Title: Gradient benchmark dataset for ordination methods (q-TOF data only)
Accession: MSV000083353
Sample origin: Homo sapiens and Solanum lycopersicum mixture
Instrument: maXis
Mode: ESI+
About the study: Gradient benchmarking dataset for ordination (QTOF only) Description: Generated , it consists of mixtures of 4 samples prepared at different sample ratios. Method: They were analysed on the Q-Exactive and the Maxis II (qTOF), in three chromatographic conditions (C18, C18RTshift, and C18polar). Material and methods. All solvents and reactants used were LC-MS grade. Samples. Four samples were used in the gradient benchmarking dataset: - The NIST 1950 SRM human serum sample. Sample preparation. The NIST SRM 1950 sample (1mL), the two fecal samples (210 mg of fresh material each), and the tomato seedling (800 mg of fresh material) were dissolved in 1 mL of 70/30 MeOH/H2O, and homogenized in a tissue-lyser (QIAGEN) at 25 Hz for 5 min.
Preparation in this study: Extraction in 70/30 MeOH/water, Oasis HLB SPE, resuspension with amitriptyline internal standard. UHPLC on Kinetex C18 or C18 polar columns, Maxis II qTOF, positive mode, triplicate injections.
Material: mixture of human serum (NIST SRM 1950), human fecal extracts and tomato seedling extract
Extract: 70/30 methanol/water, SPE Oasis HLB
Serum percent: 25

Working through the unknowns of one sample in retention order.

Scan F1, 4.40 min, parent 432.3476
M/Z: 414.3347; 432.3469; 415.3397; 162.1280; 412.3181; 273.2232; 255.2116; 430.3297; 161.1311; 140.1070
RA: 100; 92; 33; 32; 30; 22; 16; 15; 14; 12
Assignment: Small ions: 162.1280 C11H16N+, 140.1070 C8H14NO+. Formula: undetermined. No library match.

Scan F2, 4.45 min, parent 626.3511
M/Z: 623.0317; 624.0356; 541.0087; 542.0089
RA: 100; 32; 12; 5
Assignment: Ion formula C32H52NO11+; adduct and structure open. Some main peaks are unassigned, so the spectrum may be mixed.

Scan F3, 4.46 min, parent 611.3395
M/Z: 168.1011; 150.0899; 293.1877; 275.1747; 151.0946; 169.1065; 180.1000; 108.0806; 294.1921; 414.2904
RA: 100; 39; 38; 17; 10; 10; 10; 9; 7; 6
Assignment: Likely formula C33H46N4O7 ([M+H]+, ion C33H47N4O7+).
Fragment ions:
108.0806: C7H10N+
150.0899: C7H10N4+•
168.1011: C9H14NO2+
275.1747: C16H23N2O2+
293.1877: C19H23N3+•
414.2904: C28H36N3+ (C5H11NO7 lost)

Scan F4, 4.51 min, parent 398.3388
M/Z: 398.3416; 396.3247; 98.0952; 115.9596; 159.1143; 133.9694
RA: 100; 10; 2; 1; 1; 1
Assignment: Ion formula C27H44NO+; adduct and structure open. A better scan would help confirm this.

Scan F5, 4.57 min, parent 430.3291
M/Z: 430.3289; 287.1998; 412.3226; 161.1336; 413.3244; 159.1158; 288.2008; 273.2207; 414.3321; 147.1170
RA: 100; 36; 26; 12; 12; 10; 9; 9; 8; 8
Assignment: Ion formula C27H44NO3+; adduct and structure open.

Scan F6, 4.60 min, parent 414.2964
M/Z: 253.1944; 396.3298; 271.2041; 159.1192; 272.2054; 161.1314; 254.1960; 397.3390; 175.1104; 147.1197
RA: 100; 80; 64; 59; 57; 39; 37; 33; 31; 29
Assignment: Formula: undetermined. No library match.

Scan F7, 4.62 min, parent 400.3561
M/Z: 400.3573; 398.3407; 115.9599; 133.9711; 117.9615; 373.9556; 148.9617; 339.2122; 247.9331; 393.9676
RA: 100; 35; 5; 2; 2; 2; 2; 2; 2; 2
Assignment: Ion formula probably C27H46NO+. A better scan would help confirm this.

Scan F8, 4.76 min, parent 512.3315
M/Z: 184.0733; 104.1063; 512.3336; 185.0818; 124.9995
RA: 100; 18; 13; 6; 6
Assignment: Tentatively the lipid LPC 16:0;O (C24H50NO8P, [M+H]+).
Fragment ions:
104.1063: C5H14NO+
124.9995: C2H6O4P+
184.0733: C5H15NO4P+
512.3336: C24H51NO8P+ precursor

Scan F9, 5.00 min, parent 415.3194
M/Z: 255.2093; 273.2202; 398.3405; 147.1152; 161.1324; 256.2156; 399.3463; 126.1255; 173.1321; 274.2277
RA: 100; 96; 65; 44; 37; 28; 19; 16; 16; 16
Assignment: Likely formula C27H42O3 ([M+H]+, ion C27H43O3+).

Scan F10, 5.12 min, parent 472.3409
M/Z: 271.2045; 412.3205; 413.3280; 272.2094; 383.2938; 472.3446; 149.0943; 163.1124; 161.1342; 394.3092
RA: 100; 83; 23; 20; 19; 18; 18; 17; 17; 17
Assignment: Ion formula probably C29H46NO4+. A better scan would help confirm this.
Fragment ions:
163.1124: C11H15O+
271.2045: C19H27O+
383.2938: C26H39O2+ (C3H7NO2 lost)
394.3092: C27H40NO+ (C2H6O3 lost)
412.3205: C27H42NO2+ (C2H4O2 lost)
413.3280: C27H43NO2+•
472.3446: C29H46NO4+ precursor

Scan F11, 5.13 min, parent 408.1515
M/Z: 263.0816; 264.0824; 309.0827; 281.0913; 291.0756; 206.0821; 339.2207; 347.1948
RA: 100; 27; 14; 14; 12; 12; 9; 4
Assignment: Ion formula probably C22H22N3O5+. A better scan would help confirm this.
Fragment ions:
263.0816: C16H11N2O2+ (C6H11NO3 lost)
281.0913: C16H13N2O3+ (C6H9NO2 lost)
291.0756: C17H11N2O3+ (C5H11NO2 lost)
Candidates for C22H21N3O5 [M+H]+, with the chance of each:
0.13 CC(C)C(NC(=O)c1cc2c([nH]c3ccccc32)c(-c2ccc(CO)o2)n1)C(=O)O (in silico)
0.87 none of these

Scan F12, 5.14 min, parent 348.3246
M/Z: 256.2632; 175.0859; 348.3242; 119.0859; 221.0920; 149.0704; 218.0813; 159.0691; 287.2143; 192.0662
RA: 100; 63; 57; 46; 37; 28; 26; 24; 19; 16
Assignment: Ion formula probably C23H42NO+.

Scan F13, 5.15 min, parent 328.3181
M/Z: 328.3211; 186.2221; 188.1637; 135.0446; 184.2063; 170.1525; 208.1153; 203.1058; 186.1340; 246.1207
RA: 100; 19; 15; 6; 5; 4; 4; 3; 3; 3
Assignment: Ion formula C20H42NO2+; adduct and structure open. A better scan would help confirm this.
Fragment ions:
184.2063: C12H26N+ (C8H16O2 lost)
186.2221: C12H28N+ (C8H14O2 lost)
188.1637: C10H22NO2+ (C10H20 lost)
328.3211: C20H42NO2+ precursor

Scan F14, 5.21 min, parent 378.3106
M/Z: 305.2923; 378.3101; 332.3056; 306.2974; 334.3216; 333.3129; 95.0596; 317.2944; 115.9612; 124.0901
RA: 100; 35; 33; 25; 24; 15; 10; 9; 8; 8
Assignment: Mass differences fit CO2 to 334.3216, CH2O2 to 332.3056. Formula: undetermined. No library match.

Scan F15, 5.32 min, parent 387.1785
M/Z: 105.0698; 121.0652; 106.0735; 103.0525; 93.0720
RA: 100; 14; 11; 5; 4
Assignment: Tentatively Cc1ccc(C2OC3COC(c4ccc(C)cc4)OC3C(C(O)CO)O2)cc1 or a related isomer (C22H26O6, [M+H]+).
Fragment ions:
105.0698: C8H9+
121.0652: C8H9O+
Candidates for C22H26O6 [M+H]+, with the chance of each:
0.33 Cc1ccc(C2OC3COC(c4ccc(C)cc4)OC3C(C(O)CO)O2)cc1
0.05 Cc1ccc(C2OCC(C3OC(c4ccc(C)cc4)OC3C(O)CO)O2)cc1
0.04 Cc1ccc(C2OCC(C(O)C(O)C3COC(c4ccc(C)cc4)O3)O2)cc1
0.58 none of these

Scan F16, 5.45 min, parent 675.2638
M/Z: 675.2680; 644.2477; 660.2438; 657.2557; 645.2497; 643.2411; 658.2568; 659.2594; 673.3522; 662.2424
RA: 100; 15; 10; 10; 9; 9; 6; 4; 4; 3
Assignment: Mass differences fit H2O to 657.2557, CH4O to 643.2411. Formula candidates: C38H40N2NaO8+, score 0.50. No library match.

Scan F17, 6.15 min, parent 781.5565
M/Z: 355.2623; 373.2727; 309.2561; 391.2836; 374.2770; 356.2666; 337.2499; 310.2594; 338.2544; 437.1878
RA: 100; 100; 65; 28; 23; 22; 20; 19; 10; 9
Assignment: Ion formula C48H77O8+; adduct and structure open. A better scan would help confirm this.
Fragment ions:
309.2561: C23H33+
355.2623: C24H35O2+
373.2727: C24H37O3+
391.2836: C24H39O4+

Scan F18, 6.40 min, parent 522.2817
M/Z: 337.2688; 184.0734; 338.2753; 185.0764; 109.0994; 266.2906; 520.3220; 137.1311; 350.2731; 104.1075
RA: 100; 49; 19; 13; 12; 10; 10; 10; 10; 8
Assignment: Ion formula probably C24H45NO9P+. A better scan would help confirm this.

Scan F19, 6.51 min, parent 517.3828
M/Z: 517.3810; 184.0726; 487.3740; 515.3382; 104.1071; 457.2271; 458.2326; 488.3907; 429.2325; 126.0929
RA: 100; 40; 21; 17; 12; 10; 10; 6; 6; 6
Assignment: Mass differences fit CH2O to 487.3740. Small ions: 104.1071 C5H14NO+. Formula: undetermined. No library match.

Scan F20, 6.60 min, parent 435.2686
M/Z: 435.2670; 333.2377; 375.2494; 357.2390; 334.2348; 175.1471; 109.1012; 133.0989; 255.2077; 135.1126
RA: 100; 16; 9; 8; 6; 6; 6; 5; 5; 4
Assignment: Mass differences fit C2H4O2 to 375.2494, C6H12O6 to 255.2077. Small ions: 135.1126 C5H15N2O2+, 109.1012 C8H13+. Formula: undetermined. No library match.

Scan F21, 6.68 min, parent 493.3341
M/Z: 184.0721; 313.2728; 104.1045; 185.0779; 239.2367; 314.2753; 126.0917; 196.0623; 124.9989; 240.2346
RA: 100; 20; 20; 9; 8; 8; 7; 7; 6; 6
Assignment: Mass differences fit C6H12O6 to 313.2728. Small ions: 126.0917 C7H12NO+. Formula: undetermined. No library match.

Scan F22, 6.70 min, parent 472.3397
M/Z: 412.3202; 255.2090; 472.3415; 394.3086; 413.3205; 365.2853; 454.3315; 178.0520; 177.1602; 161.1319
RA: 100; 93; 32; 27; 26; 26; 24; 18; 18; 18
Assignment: Ion formula C29H46NO4+; adduct and structure open. A better scan would help confirm this.

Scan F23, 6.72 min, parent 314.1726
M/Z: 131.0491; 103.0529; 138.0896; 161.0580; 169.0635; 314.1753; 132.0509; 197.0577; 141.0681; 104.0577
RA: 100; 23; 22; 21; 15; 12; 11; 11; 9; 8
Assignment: Ion formula probably C19H24NO3+. A better scan would help confirm this.

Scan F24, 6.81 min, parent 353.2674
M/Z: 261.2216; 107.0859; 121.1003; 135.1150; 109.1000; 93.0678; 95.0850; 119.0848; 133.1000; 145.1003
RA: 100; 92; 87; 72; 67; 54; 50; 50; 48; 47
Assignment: Ion formula C21H37O4+; adduct and structure open. A better scan would help confirm this.

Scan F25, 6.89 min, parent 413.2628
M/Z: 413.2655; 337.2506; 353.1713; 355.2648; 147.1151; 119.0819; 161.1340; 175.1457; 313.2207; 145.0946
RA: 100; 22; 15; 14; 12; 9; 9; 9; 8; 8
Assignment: Ion formula C24H38NaO4+; adduct and structure open. A better scan would help confirm this.

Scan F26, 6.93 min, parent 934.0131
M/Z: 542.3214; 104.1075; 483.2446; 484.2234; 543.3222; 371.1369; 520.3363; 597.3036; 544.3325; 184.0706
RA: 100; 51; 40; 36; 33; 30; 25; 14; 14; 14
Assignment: Small ions: 104.1075 C5H14NO+. Formula: undetermined. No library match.

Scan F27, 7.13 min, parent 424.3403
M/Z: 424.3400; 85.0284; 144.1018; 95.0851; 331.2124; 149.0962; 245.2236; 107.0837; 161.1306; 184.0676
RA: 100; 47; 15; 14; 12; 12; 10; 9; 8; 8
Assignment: Ion formula C25H46NO4+; adduct and structure open.

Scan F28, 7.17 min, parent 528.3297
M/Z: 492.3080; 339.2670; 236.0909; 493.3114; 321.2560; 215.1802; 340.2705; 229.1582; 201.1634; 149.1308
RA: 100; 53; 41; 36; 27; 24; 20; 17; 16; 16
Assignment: Likely formula C31H45NO6 ([M+H]+, ion C31H46NO6+).
Fragment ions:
201.1634: C15H21+
229.1582: C16H21O+
236.0909: C12H14NO4+
321.2560: C24H33+
339.2670: C24H35O+ (C7H11NO5 lost)
Candidates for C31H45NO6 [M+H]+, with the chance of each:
0.18 CC(CCC(=O)Nc1ccc(O)c(C(=O)O)c1)C1CCC2C3CCC4CC(O)CCC4(C)C3CC(O)C12C (in silico)
0.06 CC(CCC(=O)Nc1ccc(O)c(C(=O)O)c1)C1CCC2C3C(O)CC4CC(O)CCC4(C)C3CCC12C
0.76 none of these

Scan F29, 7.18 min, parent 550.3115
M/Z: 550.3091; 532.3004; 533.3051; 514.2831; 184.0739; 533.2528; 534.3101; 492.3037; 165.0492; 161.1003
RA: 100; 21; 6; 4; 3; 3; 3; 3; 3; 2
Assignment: Formula: undetermined. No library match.

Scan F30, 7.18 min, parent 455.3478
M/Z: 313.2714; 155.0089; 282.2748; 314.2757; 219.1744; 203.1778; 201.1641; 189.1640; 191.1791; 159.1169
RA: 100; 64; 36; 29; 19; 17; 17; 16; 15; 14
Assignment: Ion formula C30H47O3+; adduct and structure open. A better scan would help confirm this.

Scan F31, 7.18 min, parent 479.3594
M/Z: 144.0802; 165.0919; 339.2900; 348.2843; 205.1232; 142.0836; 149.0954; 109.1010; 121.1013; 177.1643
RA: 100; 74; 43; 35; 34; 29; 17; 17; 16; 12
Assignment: Small ions: 144.0802 C10H10N+, 121.1013 C9H13+, 109.1010 C8H13+. Formula: undetermined. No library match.

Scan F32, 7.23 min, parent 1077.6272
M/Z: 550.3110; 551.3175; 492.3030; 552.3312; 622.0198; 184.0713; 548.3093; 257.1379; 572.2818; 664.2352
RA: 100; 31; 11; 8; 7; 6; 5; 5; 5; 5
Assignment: Ion formula probably C62H90N2NaO12+. A better scan would help confirm this. Some main peaks are unassigned, so the spectrum may be mixed.

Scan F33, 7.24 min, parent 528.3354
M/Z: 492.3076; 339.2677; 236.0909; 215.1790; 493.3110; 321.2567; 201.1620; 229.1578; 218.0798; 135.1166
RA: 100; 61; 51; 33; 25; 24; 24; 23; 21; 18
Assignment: Small ions: 135.1166 C10H15+. Formula: undetermined. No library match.

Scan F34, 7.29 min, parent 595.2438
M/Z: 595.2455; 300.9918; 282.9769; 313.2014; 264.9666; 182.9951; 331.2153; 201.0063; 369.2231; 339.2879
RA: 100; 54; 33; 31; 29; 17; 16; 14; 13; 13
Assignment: Formula: undetermined. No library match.
